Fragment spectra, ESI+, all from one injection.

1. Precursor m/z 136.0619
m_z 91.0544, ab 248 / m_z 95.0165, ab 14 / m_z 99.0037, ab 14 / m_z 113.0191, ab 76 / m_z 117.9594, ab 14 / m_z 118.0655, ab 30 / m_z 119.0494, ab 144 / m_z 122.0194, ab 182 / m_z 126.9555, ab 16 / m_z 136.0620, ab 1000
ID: Composition C5H6N5+; not identified further. It comes off at 0.9 min.

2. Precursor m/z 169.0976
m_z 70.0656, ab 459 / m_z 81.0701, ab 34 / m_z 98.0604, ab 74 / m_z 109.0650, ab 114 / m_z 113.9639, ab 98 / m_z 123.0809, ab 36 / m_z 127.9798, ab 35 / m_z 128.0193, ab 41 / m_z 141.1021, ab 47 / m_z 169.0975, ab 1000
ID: [M+H]+ of C8H12N2O2; best candidate, uncertain: Cyclo(-Ala-Pro), CC1N=C(O)C2CCCN2C1=O. It comes off at 0.9 min.
Candidates for C8H12N2O2 [M+H]+, with the chance of each: Cyclo(-Ala-Pro), CC1N=C(O)C2CCCN2C1=O (0.69) | not listed (0.31)
Fragment ions: 169.0975: C8H13N2O2+ precursor | 141.1021: C7H13N2O+ loss of CO | 109.0650: C7H9O+ loss of CH4N2O | 98.0604: C5H8NO+ loss of C3H5NO | 81.0701: C6H9+ loss of C2H4N2O2 | 70.0656: C4H8N+ loss of C4H5NO2

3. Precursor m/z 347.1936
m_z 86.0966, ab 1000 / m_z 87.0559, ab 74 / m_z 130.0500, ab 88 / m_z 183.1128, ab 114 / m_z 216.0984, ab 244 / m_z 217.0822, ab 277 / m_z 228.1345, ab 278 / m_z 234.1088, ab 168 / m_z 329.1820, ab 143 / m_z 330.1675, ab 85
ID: Tentatively Ile-Asn-Thr, CCC(C)C(N)C(=O)NC(CC(N)=O)C(=O)NC(C(=O)O)C(C)O or a related isomer (C14H26N4O6, [M+H]+). Class: Polypeptides. It comes off at 1.0 min.
Candidates for C14H26N4O6 [M+H]+, with the chance of each: Ile-Asn-Thr, CCC(C)C(N)C(=O)NC(CC(N)=O)C(=O)NC(C(=O)O)C(C)O (0.42) | Leu-Asn-Thr, CC(C)CC(N)C(=O)NC(CC(N)=O)C(=O)NC(C(=O)O)C(C)O (0.07) | not listed (0.51)
Fragment ions: 330.1675: C14H24N3O6+ loss of NH3 | 329.1820: C14H25N4O5+ loss of H2O | 234.1088: C8H16N3O5+ | 228.1345: C10H18N3O3+ | 217.0822: C8H13N2O5+ | 216.0984: C8H14N3O4+ | 183.1128: C9H15N2O2+ | 130.0500: C5H8NO3+ | 87.0559: C3H7N2O+ | 86.0966: C5H12N+

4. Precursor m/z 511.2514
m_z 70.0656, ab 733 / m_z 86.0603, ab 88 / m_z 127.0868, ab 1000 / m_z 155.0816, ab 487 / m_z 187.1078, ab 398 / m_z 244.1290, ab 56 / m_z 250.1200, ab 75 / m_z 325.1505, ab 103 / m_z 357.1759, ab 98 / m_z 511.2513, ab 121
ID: Tentatively CC(NC(=O)C1CCCN1C(=O)CNC(=O)C1CC(O)CN1C(=O)C1CCCN1C(=O)CN)C(=O)O or a related isomer (C22H34N6O8, [M+H]+). Class: Polypeptides. It comes off at 1.0 min.
Candidates for C22H34N6O8 [M+H]+, with the chance of each: CC(NC(=O)C1CCCN1C(=O)CNC(=O)C1CC(O)CN1C(=O)C1CCCN1C(=O)CN)C(=O)O (0.65) | not listed (0.35)
Fragment ions: 511.2513: C22H35N6O8+ precursor | 325.1505: C14H21N4O5+ | 244.1290: C10H18N3O4+ | 187.1078: C8H15N2O3+ | 155.0816: C7H11N2O2+ | 127.0868: C6H11N2O+ | 86.0603: C4H8NO+ | 70.0656: C4H8N+

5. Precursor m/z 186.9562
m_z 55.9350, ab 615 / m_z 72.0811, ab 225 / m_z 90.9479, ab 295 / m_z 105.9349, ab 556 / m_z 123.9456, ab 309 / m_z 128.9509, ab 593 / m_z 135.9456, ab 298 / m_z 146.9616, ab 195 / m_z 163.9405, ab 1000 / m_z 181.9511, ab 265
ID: Likely inorganic or metal-containing ion. It comes off at 1.0 min.

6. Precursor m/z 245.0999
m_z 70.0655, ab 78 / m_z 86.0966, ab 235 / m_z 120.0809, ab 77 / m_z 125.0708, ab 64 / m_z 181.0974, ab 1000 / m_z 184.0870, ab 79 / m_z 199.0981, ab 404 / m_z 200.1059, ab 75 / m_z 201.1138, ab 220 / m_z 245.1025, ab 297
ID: Small ions: 125.0708 C6H9N2O+, 120.0809 C8H10N+, 86.0966 C5H12N+, 70.0655 C4H8N+. Often a marker: 86.0966 (leucine or isoleucine immonium); isomers are possible. It comes off at 1.1 min.

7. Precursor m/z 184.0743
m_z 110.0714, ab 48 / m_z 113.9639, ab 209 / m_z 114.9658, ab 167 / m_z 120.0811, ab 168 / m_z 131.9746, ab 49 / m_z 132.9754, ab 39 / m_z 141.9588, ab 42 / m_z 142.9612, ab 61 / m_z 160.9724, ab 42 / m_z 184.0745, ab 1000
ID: Small ions: 120.0811 C8H10N+. Often a marker: 120.0811 (phenylalanine immonium); isomers are possible. It comes off at 1.1 min.

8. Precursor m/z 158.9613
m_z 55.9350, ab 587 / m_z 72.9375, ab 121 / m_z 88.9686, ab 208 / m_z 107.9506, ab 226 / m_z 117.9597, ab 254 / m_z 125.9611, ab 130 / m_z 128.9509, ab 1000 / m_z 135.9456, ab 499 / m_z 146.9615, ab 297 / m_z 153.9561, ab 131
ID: Likely inorganic or metal-containing ion. It comes off at 1.1 min.

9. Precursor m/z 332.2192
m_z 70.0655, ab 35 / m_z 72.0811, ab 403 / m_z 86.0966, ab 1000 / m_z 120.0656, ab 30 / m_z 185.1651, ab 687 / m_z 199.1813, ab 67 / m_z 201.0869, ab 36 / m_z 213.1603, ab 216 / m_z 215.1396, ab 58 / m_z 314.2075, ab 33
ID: Ion C15H30N3O5+, likely [M+H]+ of C15H29N3O5; structure open. Class: Polypeptides. It comes off at 1.1 min.
Candidates for C15H29N3O5 [M+H]+, with the chance of each: Ile-Ile-Ser, CCC(C)C(N)C(=O)NC(C(=O)NC(CO)C(=O)O)C(C)CC (0.09) | Ile-Leu-Ser, CCC(C)C(N)C(=O)NC(CC(C)C)C(=O)NC(CO)C(=O)O (0.08) | Leu-Ile-Ser, CCC(C)C(NC(=O)C(N)CC(C)C)C(=O)NC(CO)C(=O)O (0.07) | Leu-Leu-Ser, CC(C)CC(N)C(=O)NC(CC(C)C)C(=O)NC(CO)C(=O)O (0.05) | not listed (0.71)
Fragment ions: 215.1396: C10H19N2O3+ | 213.1603: C11H21N2O2+ | 199.1813: C11H23N2O+ | 185.1651: C10H21N2O+ | 86.0966: C5H12N+ | 72.0811: C4H10N+

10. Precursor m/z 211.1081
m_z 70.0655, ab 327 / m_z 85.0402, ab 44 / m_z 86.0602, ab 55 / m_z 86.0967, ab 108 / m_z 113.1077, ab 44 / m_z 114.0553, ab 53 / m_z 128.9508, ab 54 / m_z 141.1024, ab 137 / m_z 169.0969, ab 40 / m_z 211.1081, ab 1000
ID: Tentatively Cyclic-Pro-hyp, O=C1C2CC(O)CN2C(=O)C2CCCN12 or a related isomer (C10H14N2O3, [M+H]+). Class: Carboxylic acids and derivatives. It comes off at 1.2 min.
Candidates for C10H14N2O3 [M+H]+, with the chance of each: Cyclic-Pro-hyp, O=C1C2CC(O)CN2C(=O)C2CCCN12 (0.69) | not listed (0.31)
Fragment ions: 211.1081: C10H15N2O3+ precursor | 169.0969: C8H13N2O2+ loss of C2H2O | 141.1024: C7H13N2O+ loss of C3H2O2 | 114.0553: C5H8NO2+ loss of C5H7NO | 113.1077: C6H13N2+ loss of C4H2O3 | 86.0967: C5H12N+ | 86.0602: C4H8NO+ | 85.0402: C3H5N2O+ | 70.0655: C4H8N+

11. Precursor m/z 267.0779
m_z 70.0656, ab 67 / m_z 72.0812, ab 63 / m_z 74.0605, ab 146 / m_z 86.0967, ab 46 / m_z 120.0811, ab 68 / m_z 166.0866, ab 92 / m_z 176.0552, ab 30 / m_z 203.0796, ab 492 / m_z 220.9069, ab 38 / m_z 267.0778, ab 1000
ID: Tentative composition C10H16N2NaO3S+. It comes off at 1.2 min.
Candidates for C10H16N2O3S [M+Na]+, with the chance of each: Cyclo(L-Pro-OMet), C[S+]([O-])CCC1NC(=O)C2CCCN2C1=O (0.49) | not listed (0.51)
Fragment ions: 267.0778: C10H16N2NaO3S+ precursor | 203.0796: C9H12N2NaO2+ loss of CH4OS | 166.0866: C9H12NO2+ | 120.0811: C8H10N+ | 86.0967: C5H12N+ | 74.0605: C3H8NO+ | 72.0812: C4H10N+ | 70.0656: C4H8N+

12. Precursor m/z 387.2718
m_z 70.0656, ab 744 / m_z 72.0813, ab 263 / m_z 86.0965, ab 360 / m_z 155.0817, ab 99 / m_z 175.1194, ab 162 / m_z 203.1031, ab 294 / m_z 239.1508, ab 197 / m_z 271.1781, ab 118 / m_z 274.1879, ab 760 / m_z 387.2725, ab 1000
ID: Ion C17H35N6O4+, likely [M+H]+ of C17H34N6O4; structure open. Class: Polypeptides. It comes off at 1.3 min.
Candidates for C17H34N6O4 [M+H]+, with the chance of each: Val-Arg-Ile, CCC(C)C(NC(=O)C(CCCN=C(N)N)NC(=O)C(N)C(C)C)C(=O)O (0.11) | Val-Arg-Leu, CC(C)CC(NC(=O)C(CCCN=C(N)N)NC(=O)C(N)C(C)C)C(=O)O (0.06) | not listed (0.83)
Fragment ions: 387.2725: C17H35N6O4+ precursor | 274.1879: C11H24N5O3+ | 239.1508: C11H19N4O2+ | 203.1031: C8H15N2O4+ | 175.1194: C6H15N4O2+ | 155.0817: C7H11N2O2+ | 86.0965: C5H12N+ | 72.0813: C4H10N+ | 70.0656: C4H8N+

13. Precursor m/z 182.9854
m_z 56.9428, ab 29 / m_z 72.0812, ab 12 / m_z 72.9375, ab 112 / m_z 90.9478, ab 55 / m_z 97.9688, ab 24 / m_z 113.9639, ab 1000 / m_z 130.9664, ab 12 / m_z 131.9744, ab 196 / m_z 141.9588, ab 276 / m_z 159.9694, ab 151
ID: Likely inorganic or metal-containing ion. It comes off at 1.3 min.

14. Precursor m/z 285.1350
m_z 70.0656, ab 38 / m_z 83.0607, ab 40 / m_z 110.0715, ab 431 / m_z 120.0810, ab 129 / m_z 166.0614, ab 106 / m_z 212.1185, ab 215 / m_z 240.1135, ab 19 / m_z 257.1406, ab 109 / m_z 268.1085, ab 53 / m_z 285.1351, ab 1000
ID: Likely CYCLO(-HIS-PHE), O=C1NC(Cc2cnc[nH]2)C(=O)NC1Cc1ccccc1 or a close isomer (C15H16N4O2, [M+H]+). Class: Carboxylic acids and derivatives. It comes off at 1.3 min.
Candidates, with the chance of each: CYCLO(-HIS-PHE), O=C1NC(Cc2cnc[nH]2)C(=O)NC1Cc1ccccc1 as [M+H]+ (0.71) | Phe-his, NC(Cc1ccccc1)C(=O)NC(Cc1cnc[nH]1)C(=O)O as [M+H-H2O]+ (0.09) | not listed (0.20)
Fragment ions: 285.1351: C15H17N4O2+ precursor | 268.1085: C15H14N3O2+ loss of NH3 | 257.1406: C14H17N4O+ loss of CO | 240.1135: C14H14N3O+ loss of CH3NO | 212.1185: C13H14N3+ loss of C2H3NO2 | 166.0614: C7H8N3O2+ | 120.0810: C8H10N+ | 110.0715: C5H8N3+ | 83.0607: C4H7N2+ | 70.0656: C4H8N+

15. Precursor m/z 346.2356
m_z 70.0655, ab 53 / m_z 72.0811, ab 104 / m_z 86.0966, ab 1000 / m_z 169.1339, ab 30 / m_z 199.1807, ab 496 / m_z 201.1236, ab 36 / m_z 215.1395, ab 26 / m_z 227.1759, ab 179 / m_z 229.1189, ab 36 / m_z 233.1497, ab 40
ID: Tentatively Leu-Leu-Thr, CC(C)CC(N)C(=O)NC(CC(C)C)C(=O)NC(C(=O)O)C(C)O or a related isomer (C16H31N3O5, [M+H]+). Class: Polypeptides. It comes off at 1.4 min.
Fragment ions: 233.1497: C10H21N2O4+ | 227.1759: C12H23N2O2+ | 199.1807: C11H23N2O+ | 86.0966: C5H12N+ | 72.0811: C4H10N+ | 70.0655: C4H8N+

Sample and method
Acquired on: Q Exactive
Study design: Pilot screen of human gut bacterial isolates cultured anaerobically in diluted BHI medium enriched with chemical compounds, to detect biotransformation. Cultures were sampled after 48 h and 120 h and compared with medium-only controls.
This injection: run type: medium control; medium: diluted BHI (5x) with added chemical compounds; extract: methanol-water (1:1); time: 120 h; setting: anaerobic culture; method: C18 reverse phase, positive mode, Q Exactive
Project: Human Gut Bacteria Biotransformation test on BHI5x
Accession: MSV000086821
